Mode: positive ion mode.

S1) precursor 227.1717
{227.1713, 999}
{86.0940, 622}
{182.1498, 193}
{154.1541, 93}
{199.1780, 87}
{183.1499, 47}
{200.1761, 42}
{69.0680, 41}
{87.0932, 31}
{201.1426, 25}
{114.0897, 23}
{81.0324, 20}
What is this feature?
Neutral losses: CO to 199.1780, CH3NO to 182.1498. By mass alone: 69.0680 C5H9+. It comes off at 1.4 min.

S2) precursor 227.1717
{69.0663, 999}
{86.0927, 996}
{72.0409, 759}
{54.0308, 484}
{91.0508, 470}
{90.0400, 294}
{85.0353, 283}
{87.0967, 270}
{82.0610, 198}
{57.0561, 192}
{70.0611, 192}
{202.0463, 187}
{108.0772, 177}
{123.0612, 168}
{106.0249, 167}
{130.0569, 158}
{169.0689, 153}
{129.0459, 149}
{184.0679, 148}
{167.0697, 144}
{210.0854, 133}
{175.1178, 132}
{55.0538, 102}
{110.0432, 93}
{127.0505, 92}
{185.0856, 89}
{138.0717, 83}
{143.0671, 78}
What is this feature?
No annotation. It comes off at 1.4 min.

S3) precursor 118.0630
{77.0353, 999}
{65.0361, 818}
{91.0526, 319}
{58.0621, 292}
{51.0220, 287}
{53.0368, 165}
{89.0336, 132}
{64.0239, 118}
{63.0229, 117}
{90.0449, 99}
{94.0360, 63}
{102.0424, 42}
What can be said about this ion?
Neutral losses: HCN to 91.0526. It comes off at 1.5 min.

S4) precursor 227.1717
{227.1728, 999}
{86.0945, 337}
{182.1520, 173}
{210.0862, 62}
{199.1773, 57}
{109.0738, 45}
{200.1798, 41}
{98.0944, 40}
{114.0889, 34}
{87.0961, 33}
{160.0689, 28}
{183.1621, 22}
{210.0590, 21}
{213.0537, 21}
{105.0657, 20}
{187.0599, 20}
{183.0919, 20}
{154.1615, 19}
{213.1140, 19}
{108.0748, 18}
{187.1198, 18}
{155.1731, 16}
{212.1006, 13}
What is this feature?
Neutral losses: CO to 199.1773, CH3NO to 182.1520. It comes off at 1.5 min.

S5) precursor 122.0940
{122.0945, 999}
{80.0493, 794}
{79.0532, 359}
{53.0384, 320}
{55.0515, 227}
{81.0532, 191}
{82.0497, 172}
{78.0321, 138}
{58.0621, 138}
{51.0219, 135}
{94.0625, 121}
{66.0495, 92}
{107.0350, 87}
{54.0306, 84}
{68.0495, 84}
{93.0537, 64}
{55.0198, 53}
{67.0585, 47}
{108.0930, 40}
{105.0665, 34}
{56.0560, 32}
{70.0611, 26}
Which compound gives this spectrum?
Neutral losses: C2H4 to 94.0625, C5H8 to 54.0306. By mass alone: 93.0537 C3H9O3+. It comes off at 1.5 min.

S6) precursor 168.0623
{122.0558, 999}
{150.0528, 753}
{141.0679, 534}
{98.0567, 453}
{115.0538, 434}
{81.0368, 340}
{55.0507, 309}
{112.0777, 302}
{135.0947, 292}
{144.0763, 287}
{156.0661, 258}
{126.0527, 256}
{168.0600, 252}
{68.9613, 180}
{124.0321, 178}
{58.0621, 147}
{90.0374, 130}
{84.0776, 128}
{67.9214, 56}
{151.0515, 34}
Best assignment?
Best ion formula, uncertain: C6H11NNaO3+. This scan alone may not settle the call. Much of the strong signal is not assigned to this ion. It comes off at 1.6 min.

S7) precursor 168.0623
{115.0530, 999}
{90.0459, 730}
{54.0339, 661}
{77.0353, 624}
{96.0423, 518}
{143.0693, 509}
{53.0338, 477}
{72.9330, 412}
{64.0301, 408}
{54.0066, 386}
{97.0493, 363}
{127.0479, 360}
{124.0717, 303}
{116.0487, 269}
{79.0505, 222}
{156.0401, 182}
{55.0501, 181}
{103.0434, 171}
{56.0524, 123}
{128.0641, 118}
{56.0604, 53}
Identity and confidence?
Best ion formula, uncertain: C6H11NNaO3+. This scan alone may not settle the call. Much of the strong signal is not assigned to this ion. It comes off at 1.6 min.

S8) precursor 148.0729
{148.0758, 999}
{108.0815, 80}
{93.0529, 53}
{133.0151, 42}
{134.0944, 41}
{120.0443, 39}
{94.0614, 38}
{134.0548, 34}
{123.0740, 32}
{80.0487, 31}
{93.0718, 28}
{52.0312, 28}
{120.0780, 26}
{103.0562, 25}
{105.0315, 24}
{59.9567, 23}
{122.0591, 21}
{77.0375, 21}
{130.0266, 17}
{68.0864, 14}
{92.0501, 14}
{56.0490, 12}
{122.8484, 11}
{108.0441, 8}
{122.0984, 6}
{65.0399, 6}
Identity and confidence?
Neutral losses: CO to 120.0780. By mass alone: 108.0815 C7H10N+, 93.0529 C3H9O3+, 65.0399 C5H5+, 56.0490 C3H6N+. It comes off at 1.6 min.

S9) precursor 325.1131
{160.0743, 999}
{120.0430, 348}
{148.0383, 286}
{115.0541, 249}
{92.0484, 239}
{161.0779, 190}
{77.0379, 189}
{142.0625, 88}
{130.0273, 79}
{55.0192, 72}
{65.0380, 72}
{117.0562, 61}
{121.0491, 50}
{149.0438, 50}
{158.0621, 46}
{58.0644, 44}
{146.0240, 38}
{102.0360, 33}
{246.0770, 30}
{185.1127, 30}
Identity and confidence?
By mass alone: 115.0541 C9H7+, 55.0192 C3H3O+. Ranked ion formulas (unconfirmed): C13H17N4O6+ 0.33. It comes off at 1.6 min.

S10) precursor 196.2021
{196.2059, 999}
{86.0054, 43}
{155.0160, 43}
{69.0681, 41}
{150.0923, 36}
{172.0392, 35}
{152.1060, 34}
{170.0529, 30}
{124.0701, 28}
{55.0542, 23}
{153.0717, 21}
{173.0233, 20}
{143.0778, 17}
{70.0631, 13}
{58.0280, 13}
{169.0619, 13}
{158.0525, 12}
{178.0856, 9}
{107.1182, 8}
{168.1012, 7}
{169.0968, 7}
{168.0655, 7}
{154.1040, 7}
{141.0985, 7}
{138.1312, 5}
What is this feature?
No confident match or formula. It comes off at 1.6 min.

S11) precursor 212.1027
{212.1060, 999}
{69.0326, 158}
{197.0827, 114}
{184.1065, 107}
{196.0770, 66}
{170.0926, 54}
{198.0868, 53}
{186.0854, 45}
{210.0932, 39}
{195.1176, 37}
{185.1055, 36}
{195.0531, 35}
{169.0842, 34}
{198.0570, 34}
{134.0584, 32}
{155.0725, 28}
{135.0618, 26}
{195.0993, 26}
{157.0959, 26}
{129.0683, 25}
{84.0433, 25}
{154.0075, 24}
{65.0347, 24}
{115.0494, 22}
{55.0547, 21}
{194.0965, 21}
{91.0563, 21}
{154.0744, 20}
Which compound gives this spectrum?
Best ion formula, uncertain: C12H15NNaO+. Another ion of the same compound would help confirm this. It comes off at 1.6 min.

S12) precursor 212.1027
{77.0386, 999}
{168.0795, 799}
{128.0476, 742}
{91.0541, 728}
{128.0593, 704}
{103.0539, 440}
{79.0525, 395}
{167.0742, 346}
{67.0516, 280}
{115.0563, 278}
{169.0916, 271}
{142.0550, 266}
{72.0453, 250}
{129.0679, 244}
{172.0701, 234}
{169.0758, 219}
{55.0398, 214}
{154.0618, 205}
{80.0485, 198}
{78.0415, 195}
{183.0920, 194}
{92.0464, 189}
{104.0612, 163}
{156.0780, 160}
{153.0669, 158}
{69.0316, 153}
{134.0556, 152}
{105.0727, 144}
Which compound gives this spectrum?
Best ion formula, uncertain: C12H15NNaO+. Another ion of the same compound would help confirm this. It comes off at 1.6 min.
Assigned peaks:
- 156.0780 C9H11NNa+
- 154.0618 C9H9NNa+
- 134.0556 C6H9NNaO+
- 103.0539 C8H7+
- 92.0464 C4H7NNa+
- 91.0541 C7H7+
- 80.0485 C5H6N+
- 77.0386 C6H5+
- 72.0453 C3H6NO+

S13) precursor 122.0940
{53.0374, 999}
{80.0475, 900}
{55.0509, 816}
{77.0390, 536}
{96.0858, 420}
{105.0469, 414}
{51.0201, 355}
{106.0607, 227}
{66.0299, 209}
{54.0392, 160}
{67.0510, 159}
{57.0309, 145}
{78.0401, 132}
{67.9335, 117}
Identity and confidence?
Neutral losses: C3H6 to 80.0475. It comes off at 1.7 min.

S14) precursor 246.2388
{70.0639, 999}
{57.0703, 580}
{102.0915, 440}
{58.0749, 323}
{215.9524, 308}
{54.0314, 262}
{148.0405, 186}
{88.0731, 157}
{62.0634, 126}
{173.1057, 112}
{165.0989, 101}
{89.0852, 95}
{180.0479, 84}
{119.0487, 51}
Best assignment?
No annotation. It comes off at 1.7 min.

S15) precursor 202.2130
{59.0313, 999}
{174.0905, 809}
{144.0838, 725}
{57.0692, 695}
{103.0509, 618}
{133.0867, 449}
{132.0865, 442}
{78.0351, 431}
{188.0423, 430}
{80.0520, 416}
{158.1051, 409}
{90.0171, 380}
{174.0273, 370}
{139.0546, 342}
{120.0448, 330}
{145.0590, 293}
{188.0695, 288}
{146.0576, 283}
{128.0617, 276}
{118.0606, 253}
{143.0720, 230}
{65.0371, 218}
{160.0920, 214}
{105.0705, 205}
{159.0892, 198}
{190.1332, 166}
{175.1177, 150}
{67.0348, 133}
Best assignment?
Unassigned. It comes off at 1.7 min.

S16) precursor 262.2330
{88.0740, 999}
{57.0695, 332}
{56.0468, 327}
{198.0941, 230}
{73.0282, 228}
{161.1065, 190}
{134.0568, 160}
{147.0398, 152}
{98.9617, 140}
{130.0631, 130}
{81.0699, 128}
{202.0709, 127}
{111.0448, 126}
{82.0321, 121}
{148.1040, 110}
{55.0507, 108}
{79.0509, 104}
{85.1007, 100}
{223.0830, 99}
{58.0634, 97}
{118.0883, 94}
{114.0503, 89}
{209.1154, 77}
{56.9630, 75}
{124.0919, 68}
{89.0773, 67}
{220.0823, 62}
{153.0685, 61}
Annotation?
By mass alone: 85.1007 C6H13+, 58.0634 C3H8N+, 57.0695 C4H9+. It comes off at 1.7 min.

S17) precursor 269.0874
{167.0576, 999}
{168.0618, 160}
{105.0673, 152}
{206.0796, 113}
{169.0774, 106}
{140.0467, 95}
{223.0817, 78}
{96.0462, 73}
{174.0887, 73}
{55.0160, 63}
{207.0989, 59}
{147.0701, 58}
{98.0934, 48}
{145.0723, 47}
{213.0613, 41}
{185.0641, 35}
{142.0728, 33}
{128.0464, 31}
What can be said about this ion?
Ranked ion formulas (unconfirmed): C10H13N4O5+ 0.29. It comes off at 1.7 min.

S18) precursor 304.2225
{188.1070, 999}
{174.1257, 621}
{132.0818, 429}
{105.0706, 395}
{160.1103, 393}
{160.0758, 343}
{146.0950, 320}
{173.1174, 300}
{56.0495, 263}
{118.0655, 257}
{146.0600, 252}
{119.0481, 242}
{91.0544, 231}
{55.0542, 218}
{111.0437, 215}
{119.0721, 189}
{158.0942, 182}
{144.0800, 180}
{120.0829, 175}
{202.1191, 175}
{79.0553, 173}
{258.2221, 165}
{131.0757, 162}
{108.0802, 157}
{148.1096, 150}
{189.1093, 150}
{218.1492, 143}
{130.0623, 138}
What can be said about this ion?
By mass alone: 91.0544 C7H7+, 79.0553 C6H7+, 56.0495 C3H6N+, 55.0542 C4H7+. Commonly read as 91.0544 (benzyl or tropylium), though other structures fit. It comes off at 1.7 min.

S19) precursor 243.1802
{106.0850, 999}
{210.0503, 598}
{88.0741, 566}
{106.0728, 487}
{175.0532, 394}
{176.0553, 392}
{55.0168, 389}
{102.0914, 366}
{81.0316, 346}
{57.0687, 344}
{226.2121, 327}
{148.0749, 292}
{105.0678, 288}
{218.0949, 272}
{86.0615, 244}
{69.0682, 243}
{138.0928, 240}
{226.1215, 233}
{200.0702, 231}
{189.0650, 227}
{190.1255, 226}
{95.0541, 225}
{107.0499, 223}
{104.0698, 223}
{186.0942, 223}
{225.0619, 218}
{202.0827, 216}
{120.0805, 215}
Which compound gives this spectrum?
By mass alone: 106.0850 C4H12NO2+, 104.0698 C4H10NO2+, 88.0741 C4H10NO+, 69.0682 C5H9+, 57.0687 C4H9+. It comes off at 1.8 min.

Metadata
Organism: Antarctic bacteria
MS platform: Agilent QTOF
Medium: M2
Treatment: sodium nitroprusside (SNP)
Project: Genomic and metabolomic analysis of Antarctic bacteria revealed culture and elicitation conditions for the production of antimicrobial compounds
